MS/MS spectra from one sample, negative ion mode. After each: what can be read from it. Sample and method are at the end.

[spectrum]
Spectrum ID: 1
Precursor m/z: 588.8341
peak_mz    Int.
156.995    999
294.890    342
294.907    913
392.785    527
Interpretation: Reads as salt cluster ion (C8H7O14ClF3Na4K2-). This scan alone may not settle the call. Estimated probability 0.70. Observed at 330 s. Collision energy 30.

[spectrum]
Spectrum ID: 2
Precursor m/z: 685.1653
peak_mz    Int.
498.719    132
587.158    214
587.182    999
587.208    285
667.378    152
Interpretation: Tentative composition C29H33O19-. Another ion of the same compound would help confirm this. Much of the strong signal is not assigned to this ion. The spectrum may be mixed. Observed at 330 s. Collision energy 30.

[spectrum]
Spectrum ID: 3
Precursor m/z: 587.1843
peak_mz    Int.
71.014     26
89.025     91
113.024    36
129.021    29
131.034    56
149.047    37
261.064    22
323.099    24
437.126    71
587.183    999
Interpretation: Likely formula C22H36O18 ([M-H]-, ion C22H35O18-). Class: Organooxygen compounds. Estimated probability 0.83. Observed at 331 s. Collision energy 30.
Assigned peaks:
- 71.014 = C3H3O2-
- 89.025 = C3H5O3-
- 113.024 = C5H5O3-
- 131.034 = C5H7O4-
- 149.047 = C5H9O5-
- 323.099 = C12H19O10-
- 437.126 = C17H25O13-
- 587.183 = C22H35O18- precursor

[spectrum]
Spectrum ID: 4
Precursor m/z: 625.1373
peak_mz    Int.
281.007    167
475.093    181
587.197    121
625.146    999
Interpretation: [M-H]- of C27H30O17; a weak lead is Linocinamarin, O=c1c(OC2OC(CO)C(O)C(O)C2O)c(-c2ccc(O)cc2)oc2c(OC3OC(CO)C(O)C(O)C3O)c(O)cc(O)c12 or something close to it. This scan alone may not settle the call. Estimated probability 0.65. Observed at 332 s. Collision energy 30.
Candidates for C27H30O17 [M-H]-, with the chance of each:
- 6-Hydroxykaempferol 3,6-diglucoside, O=c1c(OC2OC(CO)C(O)C(O)C2O)c(-c2ccc(O)cc2)oc2cc(O)c(OC3OC(CO)C(O)C(O)C3O)c(O)c12, p=0.12
- Linocinamarin, O=c1c(OC2OC(CO)C(O)C(O)C2O)c(-c2ccc(O)cc2)oc2c(OC3OC(CO)C(O)C(O)C3O)c(O)cc(O)c12, p=0.04
- O=c1c(OC2OC(CO)C(O)C(O)C2O)c(-c2ccc(OC3OC(O)C(O)C(O)C3CO)c(O)c2)oc2cc(O)cc(O)c12, p=0.03
- O=c1cc(-c2ccc(O)cc2)oc2c(OC3OC(CO)C(O)C(O)C3O)c(O)c(OC3(CO)OCC(O)C(O)C3O)c(O)c12, p=0.03
- not listed, p=0.78
Assigned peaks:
- 475.093 = C15H23O17-
- 625.146 = C27H29O17- precursor

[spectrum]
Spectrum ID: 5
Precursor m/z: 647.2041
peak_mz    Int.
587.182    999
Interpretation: Likely formula C22H36O18 ([M+CH3COO]-, ion C24H39O20-). Class: Organooxygen compounds. Another ion of the same compound would help confirm this. Estimated probability 0.78. Observed at 332 s. Collision energy 30.
Assigned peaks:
- 587.182 = C22H35O18- (C2H4O2 lost)

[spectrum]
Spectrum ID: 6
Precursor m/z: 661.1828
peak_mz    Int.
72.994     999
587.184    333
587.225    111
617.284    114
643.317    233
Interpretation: Neutral losses: C2H2O3 to 587.184. Fragments with one fitting formula: 72.994 C2HO3-. Observed at 333 s. Collision energy 30.

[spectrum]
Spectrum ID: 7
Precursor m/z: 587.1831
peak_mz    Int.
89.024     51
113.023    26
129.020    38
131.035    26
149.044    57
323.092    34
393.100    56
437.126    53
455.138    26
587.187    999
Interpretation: Likely formula C22H36O18 ([M-H]-, ion C22H35O18-). Class: Organooxygen compounds. Estimated probability 0.83. Observed at 335 s. Collision energy 30.
Assigned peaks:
- 89.024 = C3H5O3-
- 113.023 = C5H5O3-
- 129.020 = C5H5O4-
- 131.035 = C5H7O4-
- 149.044 = C5H9O5-
- 393.100 = C15H21O12-
- 437.126 = C17H25O13-
- 455.138 = C17H27O14-
- 587.187 = C22H35O18- precursor

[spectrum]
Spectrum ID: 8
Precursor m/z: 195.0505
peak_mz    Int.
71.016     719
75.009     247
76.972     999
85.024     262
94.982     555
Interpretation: Tentative composition C6H11O7-. Much of the strong signal is not assigned to this ion. Observed at 336 s. Collision energy 30.

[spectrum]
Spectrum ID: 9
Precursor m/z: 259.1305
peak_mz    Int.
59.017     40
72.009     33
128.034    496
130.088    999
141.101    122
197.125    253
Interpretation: Ion formula C11H19N2O5-; adduct and structure open. This scan alone may not settle the call. Estimated probability 0.98. Observed at 338 s. Collision energy 30.
Assigned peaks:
- 128.034 = C5H6NO3-
- 130.088 = C6H12NO2-

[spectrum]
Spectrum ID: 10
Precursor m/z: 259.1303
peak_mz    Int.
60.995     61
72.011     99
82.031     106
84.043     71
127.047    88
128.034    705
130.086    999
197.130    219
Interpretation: Ion formula C11H19N2O5-; adduct and structure open. Class: Carboxylic acids and derivatives. This scan alone may not settle the call. Estimated probability 0.98. Observed at 338 s. Collision energy 30.
Assigned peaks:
- 128.034 = C5H6NO3-
- 130.086 = C6H12NO2-
- 197.130 = C10H17N2O2- (CH2O3 lost)

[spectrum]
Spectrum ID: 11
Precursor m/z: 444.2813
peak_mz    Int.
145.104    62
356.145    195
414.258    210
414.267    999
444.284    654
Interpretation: Tentative composition C20H38N5O6-. This scan alone may not settle the call. Estimated probability 0.81. Observed at 342 s. Collision energy 30.
Assigned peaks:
- 414.267 = C19H36N5O5- (CH2O lost)
- 444.284 = C20H38N5O6- precursor

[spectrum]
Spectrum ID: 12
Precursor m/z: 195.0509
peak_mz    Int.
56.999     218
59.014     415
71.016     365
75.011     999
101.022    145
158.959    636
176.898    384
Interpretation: Ion formula C6H11O7-; adduct and structure open. This scan alone may not settle the call. Much of the strong signal is not assigned to this ion. Observed at 346 s. Collision energy 30.

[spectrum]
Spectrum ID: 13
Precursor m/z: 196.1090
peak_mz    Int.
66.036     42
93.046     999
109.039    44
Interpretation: Likely formula C9H15N3O2 ([M-H]-, ion C9H14N3O2-). Class: Carboxylic acids and derivatives. Estimated probability 0.87. Observed at 346 s. Collision energy 30.
Candidates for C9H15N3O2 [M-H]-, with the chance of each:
- Hercynine, C[N+](C)(C)C(Cc1cnc[nH]1)C(=O)[O-], p=0.45
- 3-(1H-imidazol-5-yl)-2-(propylamino)propanoic acid, CCCNC(Cc1cnc[nH]1)C(=O)O, p=0.03
- not listed, p=0.52
Assigned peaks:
- 66.036 = C4H4N-
- 93.046 = C5H5N2-
- 109.039 = C5H5N2O- (C4H9NO lost)

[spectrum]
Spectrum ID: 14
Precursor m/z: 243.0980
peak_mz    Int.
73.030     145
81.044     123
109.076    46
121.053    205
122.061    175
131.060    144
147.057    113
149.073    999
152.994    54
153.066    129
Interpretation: Tentative composition C10H15N2O5-. Estimated probability 0.53. Observed at 347 s. Collision energy 30.
Assigned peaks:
- 73.030 = C3H5O2-
- 81.044 = C4H5N2-
- 109.076 = C6H9N2-
- 122.061 = C7H8NO-
- 147.057 = C8H7N2O- (C2H8O4 lost)
- 149.073 = C8H9N2O- (C2H6O4 lost)
- 153.066 = C7H9N2O2- (C3H6O3 lost)

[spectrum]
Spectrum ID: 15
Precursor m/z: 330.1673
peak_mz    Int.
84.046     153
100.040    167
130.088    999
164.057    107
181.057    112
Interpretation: Candidate ion formulas, none certain: C14H24N3O6- (100% of fragment height); C12H29NO7P- (100% of fragment height). Top candidate: [M-H]- of C14H25N3O6. Assuming C14H24N3O6-: peaks explained: 164.057 C5H10NO5-, 130.088 C6H12NO2-, 100.040 C4H6NO2-, 84.046 C4H6NO-. Observed at 348 s. Collision energy 30.

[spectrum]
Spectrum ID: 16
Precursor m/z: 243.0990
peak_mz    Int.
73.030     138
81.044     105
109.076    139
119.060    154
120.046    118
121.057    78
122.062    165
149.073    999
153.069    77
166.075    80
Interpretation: Tentative composition C10H15N2O5-. Observed at 351 s. Collision energy 30.

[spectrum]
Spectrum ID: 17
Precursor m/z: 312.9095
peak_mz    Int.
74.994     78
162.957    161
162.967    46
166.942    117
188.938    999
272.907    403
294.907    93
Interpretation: Likely inorganic or metal-containing ion. Estimated probability 0.80. Observed at 353 s. Collision energy 30.

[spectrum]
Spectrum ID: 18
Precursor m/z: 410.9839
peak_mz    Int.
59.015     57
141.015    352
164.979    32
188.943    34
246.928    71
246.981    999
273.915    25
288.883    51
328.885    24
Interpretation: Likely inorganic or metal-containing ion. This scan alone may not settle the call. Estimated probability 0.77. Observed at 353 s. Collision energy 30.

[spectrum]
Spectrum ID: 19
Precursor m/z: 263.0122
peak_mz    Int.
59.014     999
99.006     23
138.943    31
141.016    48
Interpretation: Reads as salt cluster ion (C6H10O7Na3-). Estimated probability 0.97. Observed at 354 s. Collision energy 30.

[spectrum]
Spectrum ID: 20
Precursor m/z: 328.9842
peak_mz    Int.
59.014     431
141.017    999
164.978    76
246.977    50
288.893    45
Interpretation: Candidate ion formulas, none certain: C9H5N4O8S- (87% of fragment height). Fragments with one fitting formula: 59.014 C2H3O2-. Observed at 354 s. Collision energy 30.

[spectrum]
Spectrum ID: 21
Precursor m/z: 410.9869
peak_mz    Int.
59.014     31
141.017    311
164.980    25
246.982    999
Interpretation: Likely inorganic or metal-containing ion. This scan alone may not settle the call. Estimated probability 0.78. Observed at 354 s. Collision energy 30.

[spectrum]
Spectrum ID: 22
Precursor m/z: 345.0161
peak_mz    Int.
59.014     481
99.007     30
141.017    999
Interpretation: Reads as salt cluster ion (C8H13O9Na4-). Estimated probability 0.91. Observed at 354 s. Collision energy 30.

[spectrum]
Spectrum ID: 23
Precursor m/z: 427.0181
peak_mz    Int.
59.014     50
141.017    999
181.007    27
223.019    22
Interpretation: Reads as salt cluster ion (C10H16O11Na5-). Estimated probability 0.88. Observed at 355 s. Collision energy 30.

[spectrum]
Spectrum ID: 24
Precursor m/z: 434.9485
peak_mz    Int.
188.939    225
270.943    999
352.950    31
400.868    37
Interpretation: Likely inorganic or metal-containing ion. Estimated probability 0.80. Observed at 355 s. Collision energy 30.

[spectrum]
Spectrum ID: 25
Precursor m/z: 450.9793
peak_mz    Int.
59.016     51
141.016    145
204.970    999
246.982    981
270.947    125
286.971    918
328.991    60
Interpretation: Likely inorganic or metal-containing ion. Estimated probability 0.80. Observed at 355 s. Collision energy 30.

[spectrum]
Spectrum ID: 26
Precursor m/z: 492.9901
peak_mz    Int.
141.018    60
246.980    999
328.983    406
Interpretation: Likely inorganic or metal-containing ion. Estimated probability 0.80. Observed at 355 s. Collision energy 30.

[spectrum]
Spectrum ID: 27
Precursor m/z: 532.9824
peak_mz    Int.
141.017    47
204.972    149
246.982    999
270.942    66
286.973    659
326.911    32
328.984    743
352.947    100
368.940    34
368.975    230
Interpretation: Likely inorganic or metal-containing ion. Estimated probability 0.80. Observed at 355 s. Collision energy 30.

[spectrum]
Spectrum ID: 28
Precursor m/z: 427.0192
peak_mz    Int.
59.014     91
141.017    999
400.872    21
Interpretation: Reads as salt cluster ion (C10H16O11Na5-). Estimated probability 0.88. Observed at 355 s. Collision energy 30.

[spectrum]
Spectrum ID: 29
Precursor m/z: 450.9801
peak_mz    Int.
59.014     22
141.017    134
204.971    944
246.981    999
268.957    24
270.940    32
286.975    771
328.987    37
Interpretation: Likely inorganic or metal-containing ion. Estimated probability 0.80. Observed at 355 s. Collision energy 30.

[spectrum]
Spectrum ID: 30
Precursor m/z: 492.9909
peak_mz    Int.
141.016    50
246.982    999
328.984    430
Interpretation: Likely inorganic or metal-containing ion. Estimated probability 0.80. Observed at 355 s. Collision energy 30.

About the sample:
MS platform: ABI Sciex 6600 TripleTOF
Run type: pooled QC
Method: HILIC, negative mode
Sample metadata: chromatography: HILIC; ACQUITY UPLC BEH Amide (100 x 2.1mm,1.7um); material: Holobiont; sample source: holobiont
Study: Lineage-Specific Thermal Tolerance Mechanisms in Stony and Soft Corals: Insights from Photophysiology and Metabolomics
